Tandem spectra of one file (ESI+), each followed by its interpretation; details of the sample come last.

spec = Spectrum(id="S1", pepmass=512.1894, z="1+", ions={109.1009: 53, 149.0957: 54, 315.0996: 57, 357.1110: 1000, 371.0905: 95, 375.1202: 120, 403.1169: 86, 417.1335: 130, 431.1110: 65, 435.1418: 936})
Low-mass fragments fit 149.0957 C10H13O+, 109.1009 C8H13+. No formula scored well. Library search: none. RT 8.9 min.

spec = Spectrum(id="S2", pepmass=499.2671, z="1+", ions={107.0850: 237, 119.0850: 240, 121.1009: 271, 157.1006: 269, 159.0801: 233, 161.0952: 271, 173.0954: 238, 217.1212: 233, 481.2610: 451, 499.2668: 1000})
Low-mass fragments fit 157.1006 C12H13+, 121.1009 C9H13+, 119.0850 C9H11+, 107.0850 C8H11+. No formula scored well. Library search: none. RT 8.6 min.

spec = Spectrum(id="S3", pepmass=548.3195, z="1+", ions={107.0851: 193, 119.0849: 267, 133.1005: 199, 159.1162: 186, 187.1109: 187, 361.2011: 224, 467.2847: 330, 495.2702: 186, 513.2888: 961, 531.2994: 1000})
Low-mass fragments fit 159.1162 C12H15+, 133.1005 C10H13+, 119.0849 C9H11+, 107.0851 C8H11+. No formula scored well. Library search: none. RT 8.9 min.

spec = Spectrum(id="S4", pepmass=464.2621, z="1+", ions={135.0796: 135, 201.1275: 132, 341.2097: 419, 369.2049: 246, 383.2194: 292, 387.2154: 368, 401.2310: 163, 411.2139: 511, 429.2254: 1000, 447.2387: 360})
Low-mass fragments fit 135.0796 C9H11O+. No formula scored well. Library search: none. RT 9.1 min.

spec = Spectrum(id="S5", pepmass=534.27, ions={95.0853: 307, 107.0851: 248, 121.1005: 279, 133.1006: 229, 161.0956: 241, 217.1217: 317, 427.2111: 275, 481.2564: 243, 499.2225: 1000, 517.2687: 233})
Low-mass fragments fit 133.1006 C10H13+, 121.1005 C9H13+, 107.0851 C8H11+, 95.0853 C7H11+. No formula scored well. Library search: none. RT 8.9 min.

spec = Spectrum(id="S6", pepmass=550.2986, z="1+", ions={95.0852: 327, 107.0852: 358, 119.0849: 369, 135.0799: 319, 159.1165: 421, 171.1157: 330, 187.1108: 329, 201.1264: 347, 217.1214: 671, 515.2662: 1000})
Low-mass fragments fit 171.1157 C13H15+, 159.1165 C12H15+, 135.0799 C9H11O+, 119.0849 C9H11+, 107.0852 C8H11+, 95.0852 C7H11+. No formula scored well. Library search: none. RT 8.5 min.

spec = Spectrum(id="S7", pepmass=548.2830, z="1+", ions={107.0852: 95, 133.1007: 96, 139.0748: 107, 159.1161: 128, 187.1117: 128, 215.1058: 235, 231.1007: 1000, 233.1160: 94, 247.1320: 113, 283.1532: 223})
Low-mass fragments fit 159.1161 C12H15+, 133.1007 C10H13+, 107.0852 C8H11+. No formula scored well. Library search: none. RT 8.6 min.

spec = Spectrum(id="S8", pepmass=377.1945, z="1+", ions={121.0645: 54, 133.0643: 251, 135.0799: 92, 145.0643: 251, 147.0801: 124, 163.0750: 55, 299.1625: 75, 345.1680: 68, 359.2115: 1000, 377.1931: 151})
Low-mass fragments fit 135.0799 C9H11O+, 121.0645 C8H9O+. No formula scored well. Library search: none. RT 8.5 min.

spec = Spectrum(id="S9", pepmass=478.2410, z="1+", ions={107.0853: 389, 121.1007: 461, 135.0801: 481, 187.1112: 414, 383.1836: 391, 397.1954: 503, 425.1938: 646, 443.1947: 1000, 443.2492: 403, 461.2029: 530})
Low-mass fragments fit 135.0801 C9H11O+, 121.1007 C9H13+, 107.0853 C8H11+. No formula scored well. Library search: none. RT 8.5 min.

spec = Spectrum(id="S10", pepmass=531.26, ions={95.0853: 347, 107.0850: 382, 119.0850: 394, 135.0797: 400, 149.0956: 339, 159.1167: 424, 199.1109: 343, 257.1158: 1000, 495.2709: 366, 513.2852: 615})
Low-mass fragments fit 159.1167 C12H15+, 149.0956 C10H13O+, 135.0797 C9H11O+, 119.0850 C9H11+, 107.0850 C8H11+, 95.0853 C7H11+. No formula scored well. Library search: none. RT 8.7 min.

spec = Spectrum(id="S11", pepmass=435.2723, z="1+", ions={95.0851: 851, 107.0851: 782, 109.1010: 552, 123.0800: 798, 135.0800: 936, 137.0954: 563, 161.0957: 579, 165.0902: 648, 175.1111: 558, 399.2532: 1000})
Low-mass fragments fit 137.0954 C9H13O+, 135.0800 C9H11O+, 123.0800 C8H11O+, 109.1010 C8H13+, 107.0851 C8H11+, 95.0851 C7H11+. No formula scored well. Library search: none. RT 9.1 min.

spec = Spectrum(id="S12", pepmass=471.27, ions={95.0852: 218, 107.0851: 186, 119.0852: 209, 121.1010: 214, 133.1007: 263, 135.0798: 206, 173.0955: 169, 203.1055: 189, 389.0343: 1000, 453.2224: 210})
Low-mass fragments fit 135.0798 C9H11O+, 133.1007 C10H13+, 121.1010 C9H13+, 119.0852 C9H11+, 107.0851 C8H11+, 95.0852 C7H11+. No formula scored well. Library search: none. RT 9.1 min.

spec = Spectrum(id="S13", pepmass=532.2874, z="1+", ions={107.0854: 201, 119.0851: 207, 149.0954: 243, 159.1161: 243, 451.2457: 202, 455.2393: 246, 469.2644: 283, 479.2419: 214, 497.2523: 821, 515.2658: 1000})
Low-mass fragments fit 159.1161 C12H15+, 149.0954 C10H13O+, 119.0851 C9H11+, 107.0854 C8H11+. No formula scored well. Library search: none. RT 8.4 min.

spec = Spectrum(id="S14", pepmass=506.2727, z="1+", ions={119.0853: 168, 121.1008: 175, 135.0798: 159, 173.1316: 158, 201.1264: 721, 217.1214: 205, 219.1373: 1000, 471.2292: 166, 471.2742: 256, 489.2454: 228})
Low-mass fragments fit 173.1316 C13H17+, 135.0798 C9H11O+, 121.1008 C9H13+, 119.0853 C9H11+. No formula scored well. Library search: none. RT 9.1 min.

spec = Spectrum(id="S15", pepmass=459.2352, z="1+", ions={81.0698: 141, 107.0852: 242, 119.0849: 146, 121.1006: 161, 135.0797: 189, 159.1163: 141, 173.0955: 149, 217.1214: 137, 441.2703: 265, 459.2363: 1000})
Low-mass fragments fit 159.1163 C12H15+, 135.0797 C9H11O+, 121.1006 C9H13+, 119.0849 C9H11+, 107.0852 C8H11+, 81.0698 C6H9+. No formula scored well. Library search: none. RT 9.0 min.

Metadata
Source given for the study: environmental samples
Acquired on: Q Exactive
Preparation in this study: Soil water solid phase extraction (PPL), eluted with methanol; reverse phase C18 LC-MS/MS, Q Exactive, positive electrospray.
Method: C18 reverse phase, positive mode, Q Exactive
Material: soil dissolved organic matter
Setting: Amazon rain-forest soil
Extract: solid phase extraction (PPL), methanol
Data set: Soil DOM
Keywords: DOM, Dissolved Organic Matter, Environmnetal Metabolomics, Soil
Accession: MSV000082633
